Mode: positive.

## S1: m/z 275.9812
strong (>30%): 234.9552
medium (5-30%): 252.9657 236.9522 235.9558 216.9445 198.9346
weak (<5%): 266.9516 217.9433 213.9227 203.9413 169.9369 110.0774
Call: Reads as inorganic or metal-containing ion. Confidence 0.80. It comes off at 2.1 min.

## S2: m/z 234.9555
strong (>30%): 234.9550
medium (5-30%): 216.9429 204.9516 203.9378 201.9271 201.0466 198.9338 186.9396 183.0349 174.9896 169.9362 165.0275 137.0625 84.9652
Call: Reads as inorganic or metal-containing ion. A better scan would help confirm this. Confidence 0.78. It comes off at 2.3 min.

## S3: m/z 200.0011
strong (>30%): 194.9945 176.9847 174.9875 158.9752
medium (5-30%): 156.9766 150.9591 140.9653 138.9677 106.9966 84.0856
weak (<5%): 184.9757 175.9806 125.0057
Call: Reads as inorganic or metal-containing ion. Confidence 0.80. It comes off at 2.4 min.

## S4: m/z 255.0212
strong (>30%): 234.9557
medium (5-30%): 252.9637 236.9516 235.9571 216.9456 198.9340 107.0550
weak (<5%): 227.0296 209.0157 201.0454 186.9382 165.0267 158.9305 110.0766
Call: Reads as inorganic or metal-containing ion. Confidence 0.80. It comes off at 2.4 min.

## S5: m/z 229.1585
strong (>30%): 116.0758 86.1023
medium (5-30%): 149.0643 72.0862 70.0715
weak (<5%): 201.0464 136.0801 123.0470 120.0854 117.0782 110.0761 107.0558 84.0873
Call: Tentative composition C16H21O+. Possibly formed in the source. Much of the strong signal is not assigned to this ion. It comes off at 2.4 min.

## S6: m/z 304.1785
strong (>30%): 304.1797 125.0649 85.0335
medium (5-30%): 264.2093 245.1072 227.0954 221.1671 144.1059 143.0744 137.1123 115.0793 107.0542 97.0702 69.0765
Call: The ion is C14H26NO6+. Much of the strong signal is not assigned to this ion. It comes off at 2.4 min.

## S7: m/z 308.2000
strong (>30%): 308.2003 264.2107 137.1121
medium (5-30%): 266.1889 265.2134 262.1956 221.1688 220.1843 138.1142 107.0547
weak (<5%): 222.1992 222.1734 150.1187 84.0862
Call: Tentative composition C16H26N3O3+. A better scan would help confirm this. It comes off at 2.4 min.

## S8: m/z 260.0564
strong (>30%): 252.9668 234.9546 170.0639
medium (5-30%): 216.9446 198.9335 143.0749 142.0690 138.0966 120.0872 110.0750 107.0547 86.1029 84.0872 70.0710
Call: Reads as iron adduct ion (FeC7H19NO4Na+). Confidence 0.63. It comes off at 2.5 min.

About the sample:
Organism: Mus musculus
Acquired on: impact
Preparation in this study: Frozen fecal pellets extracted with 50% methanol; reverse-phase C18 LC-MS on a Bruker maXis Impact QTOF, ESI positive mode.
Infection phase: post
Extract: 50% methanol
Method: LC-MS C18 positive ESI, maXis Impact
Latitude and longitude as deposited: 32.84 N, 117.26 W
Time: day 10 post-infection
Health: Chagas disease (infected)
Material: feces
Treatment: Trypanosoma cruzi infection (CL+Luc)
Tags: Chagas, fecal, Trypanosoma cruzi
